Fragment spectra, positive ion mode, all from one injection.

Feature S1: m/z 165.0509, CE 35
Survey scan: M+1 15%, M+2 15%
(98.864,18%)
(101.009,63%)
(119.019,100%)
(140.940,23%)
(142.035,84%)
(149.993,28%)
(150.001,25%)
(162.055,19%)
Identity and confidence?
Reads as magnesium adduct ion (MgC6H9N2O2+). Retention time: 9.3 min.

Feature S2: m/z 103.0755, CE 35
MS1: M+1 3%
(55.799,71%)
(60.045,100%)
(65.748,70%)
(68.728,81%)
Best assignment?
Composition C5H11O2+; not identified further. This scan alone may not settle the call. Much of the strong signal is not assigned to this ion. Retention time: 9.3 min.

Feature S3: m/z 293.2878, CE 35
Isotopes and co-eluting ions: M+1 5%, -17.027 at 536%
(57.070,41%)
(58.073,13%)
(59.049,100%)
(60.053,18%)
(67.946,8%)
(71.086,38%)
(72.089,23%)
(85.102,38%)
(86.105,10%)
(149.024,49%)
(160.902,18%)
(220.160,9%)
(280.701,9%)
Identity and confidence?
Ion C16H38NO3+, likely [M+NH4]+ of C16H34O3; structure open. The selected precursor is its M+1 isotope peak. Retention time: 9.2 min.

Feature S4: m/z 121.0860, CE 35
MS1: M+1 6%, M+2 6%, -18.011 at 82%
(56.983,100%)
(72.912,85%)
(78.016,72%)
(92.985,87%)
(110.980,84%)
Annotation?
Best ion formula, uncertain: C5H13O3+. Much of the strong signal is not assigned to this ion. Retention time: 9.4 min.

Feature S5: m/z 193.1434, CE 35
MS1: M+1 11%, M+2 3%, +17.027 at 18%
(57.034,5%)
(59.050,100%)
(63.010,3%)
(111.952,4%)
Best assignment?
Ion C9H21O4+, likely [M+H]+ of C9H20O4; structure open. Retention time: 9.3 min.
Structure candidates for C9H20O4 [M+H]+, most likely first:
- 2-[2-(2-hydroxypropoxy)propoxy]propan-1-ol, CC(O)COC(C)COC(C)CO (30%)
- 3-[3-(3-hydroxypropoxy)propoxy]propan-1-ol, OCCCOCCCOCCCO (10%)
- CC(CO)OCCCOCCCO (in silico) (3%)
- other (57%)
Peak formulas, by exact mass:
- 59.050 C3H7O+
- 57.034 C3H5O+

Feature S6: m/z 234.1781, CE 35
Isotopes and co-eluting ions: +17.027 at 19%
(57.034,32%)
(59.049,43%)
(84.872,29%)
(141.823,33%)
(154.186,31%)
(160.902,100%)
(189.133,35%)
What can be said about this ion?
Composition C12H25O4+; not identified further. The selected precursor is its M+1 isotope peak. Retention time: 9.2 min.

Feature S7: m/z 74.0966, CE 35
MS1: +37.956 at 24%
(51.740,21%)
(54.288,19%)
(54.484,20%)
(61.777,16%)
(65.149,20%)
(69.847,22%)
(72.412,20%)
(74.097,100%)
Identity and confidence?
Composition C4H12N+; not identified further. This scan alone may not settle the call. Much of the strong signal is not assigned to this ion. Retention time: 9.3 min.

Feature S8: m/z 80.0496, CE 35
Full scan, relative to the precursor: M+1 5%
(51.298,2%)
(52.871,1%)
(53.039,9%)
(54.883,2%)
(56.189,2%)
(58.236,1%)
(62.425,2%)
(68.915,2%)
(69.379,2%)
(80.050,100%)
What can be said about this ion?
Composition C5H6N+; not identified further. This scan alone may not settle the call. Retention time: 9.4 min.

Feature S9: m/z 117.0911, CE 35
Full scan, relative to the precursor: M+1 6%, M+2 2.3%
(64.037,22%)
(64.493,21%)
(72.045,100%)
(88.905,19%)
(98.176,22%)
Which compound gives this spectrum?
Ion C6H13O2+, likely [M+H]+ of C6H12O2; structure open. Much of the strong signal is not assigned to this ion. Retention time: 9.2 min.

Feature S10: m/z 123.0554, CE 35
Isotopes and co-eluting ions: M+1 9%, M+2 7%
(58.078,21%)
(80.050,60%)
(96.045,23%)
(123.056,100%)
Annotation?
Ion C6H7N2O+, likely [M+H]+ of C6H6N2O; structure open. Retention time: 9.3 min.
Structure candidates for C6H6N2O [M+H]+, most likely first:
- Nicotinamide, NC(=O)c1cccnc1 (49%)
- Isonicotinamide, NC(=O)c1ccncc1 (28%)
- 4H-pyrrolo[1,2-e][1,2,5]oxadiazine, C1=NOc2cccn2C1 (3%)
- other (20%)
Peak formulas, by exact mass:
- 123.056 C6H7N2O+ precursor
- 96.045 C5H6NO+ loss of HCN
- 80.050 C5H6N+ loss of HNCO

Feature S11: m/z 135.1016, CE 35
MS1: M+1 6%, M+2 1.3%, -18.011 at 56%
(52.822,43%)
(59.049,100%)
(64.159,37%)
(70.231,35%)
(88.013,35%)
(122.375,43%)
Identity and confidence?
Composition C6H15O3+; not identified further. This scan alone may not settle the call. Much of the strong signal is not assigned to this ion. Retention time: 9.3 min.

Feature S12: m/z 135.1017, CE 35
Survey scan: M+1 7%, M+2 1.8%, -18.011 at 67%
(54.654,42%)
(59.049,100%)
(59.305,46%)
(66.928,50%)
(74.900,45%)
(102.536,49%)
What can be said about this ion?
Ion C6H15O3+, likely [M+H]+ of C6H14O3; structure open. Much of the strong signal is not assigned to this ion. Retention time: 9.4 min.

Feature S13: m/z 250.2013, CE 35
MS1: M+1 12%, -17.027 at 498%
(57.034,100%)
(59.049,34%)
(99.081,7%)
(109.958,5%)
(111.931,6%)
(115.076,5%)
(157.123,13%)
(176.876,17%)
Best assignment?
Best ion formula, uncertain: C12H28NO4+. Retention time: 9.2 min.
Structure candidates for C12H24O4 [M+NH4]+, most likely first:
- C=CCOCC(C)OCC(C)OCC(C)O (31%)
- 2-[2-(2-prop-2-enoxypropoxy)propoxy]propan-1-ol, C=CCOC(C)COC(C)COC(C)CO (5%)
- other (64%)
Peak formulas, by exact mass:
- 157.123 C9H17O2+ loss of C3H11NO2
- 115.076 C6H11O2+
- 99.081 C6H11O+
- 59.049 C3H7O+
- 57.034 C3H5O+

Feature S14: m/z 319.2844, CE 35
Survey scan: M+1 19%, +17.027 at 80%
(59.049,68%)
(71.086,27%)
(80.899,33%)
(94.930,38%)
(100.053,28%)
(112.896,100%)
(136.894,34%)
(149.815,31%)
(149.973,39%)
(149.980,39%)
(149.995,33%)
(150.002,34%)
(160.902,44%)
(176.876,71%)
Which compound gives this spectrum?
Best ion formula, uncertain: C18H39O4+. Another ion of the same compound would help confirm this. Much of the strong signal is not assigned to this ion. Retention time: 9.3 min.

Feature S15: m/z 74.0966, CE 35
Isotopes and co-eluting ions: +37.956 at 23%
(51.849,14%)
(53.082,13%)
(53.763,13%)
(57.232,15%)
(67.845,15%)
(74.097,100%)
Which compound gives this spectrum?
Best ion formula, uncertain: C4H12N+. This scan alone may not settle the call. Retention time: 9.2 min.

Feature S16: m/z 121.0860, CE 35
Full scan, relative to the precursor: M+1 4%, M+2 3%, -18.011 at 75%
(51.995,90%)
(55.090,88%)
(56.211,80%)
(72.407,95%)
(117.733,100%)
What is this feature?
Composition C5H13O3+; not identified further. This scan alone may not settle the call. Much of the strong signal is not assigned to this ion. Retention time: 9.3 min.

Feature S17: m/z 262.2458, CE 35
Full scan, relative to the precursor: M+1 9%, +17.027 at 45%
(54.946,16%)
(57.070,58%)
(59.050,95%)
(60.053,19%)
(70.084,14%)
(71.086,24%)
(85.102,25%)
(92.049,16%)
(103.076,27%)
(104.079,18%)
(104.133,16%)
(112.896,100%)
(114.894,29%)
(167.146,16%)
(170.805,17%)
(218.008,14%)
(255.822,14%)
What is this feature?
Composition C15H33O3+; not identified further. The selected precursor is its M+1 isotope peak. Retention time: 9.4 min.

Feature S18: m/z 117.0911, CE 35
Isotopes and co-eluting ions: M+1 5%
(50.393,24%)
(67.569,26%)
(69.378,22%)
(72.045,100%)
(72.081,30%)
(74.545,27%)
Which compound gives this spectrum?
Ion C6H13O2+, likely [M+H]+ of C6H12O2; structure open. Much of the strong signal is not assigned to this ion. Retention time: 9.3 min.

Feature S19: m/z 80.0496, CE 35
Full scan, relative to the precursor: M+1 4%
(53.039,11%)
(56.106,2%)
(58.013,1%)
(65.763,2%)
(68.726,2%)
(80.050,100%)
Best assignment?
Composition C5H6N+; not identified further. This scan alone may not settle the call. Retention time: 9.3 min.
Peak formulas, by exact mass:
- 80.050 C5H6N+ precursor
- 53.039 C4H5+ loss of HCN

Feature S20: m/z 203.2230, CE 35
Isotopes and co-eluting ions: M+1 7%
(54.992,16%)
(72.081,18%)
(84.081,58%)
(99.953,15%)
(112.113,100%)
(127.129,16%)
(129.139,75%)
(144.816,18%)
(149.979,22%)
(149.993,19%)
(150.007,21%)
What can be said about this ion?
Composition C10H27N4+; not identified further. This scan alone may not settle the call. Much of the strong signal is not assigned to this ion. Retention time: 9.3 min.

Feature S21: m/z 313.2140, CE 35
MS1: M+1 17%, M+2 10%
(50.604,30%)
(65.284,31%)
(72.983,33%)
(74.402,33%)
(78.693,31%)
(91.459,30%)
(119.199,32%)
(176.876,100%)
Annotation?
Composition C16H34KO3+; not identified further. Another ion of the same compound would help confirm this. Much of the strong signal is not assigned to this ion. Retention time: 9.2 min.

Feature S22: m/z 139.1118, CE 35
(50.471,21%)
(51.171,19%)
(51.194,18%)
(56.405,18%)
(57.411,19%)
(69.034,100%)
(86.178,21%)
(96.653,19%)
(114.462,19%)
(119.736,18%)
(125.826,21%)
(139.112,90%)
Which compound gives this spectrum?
Composition C9H15O+; not identified further. This scan alone may not settle the call. Much of the strong signal is not assigned to this ion. Retention time: 9.2 min.

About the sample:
Organism: Vibrio cholerae
Acquired on: Thermo Fusion Orbitrap
Method: hilic pos
Strain: N16961 background
Material: bacterial cells
Sample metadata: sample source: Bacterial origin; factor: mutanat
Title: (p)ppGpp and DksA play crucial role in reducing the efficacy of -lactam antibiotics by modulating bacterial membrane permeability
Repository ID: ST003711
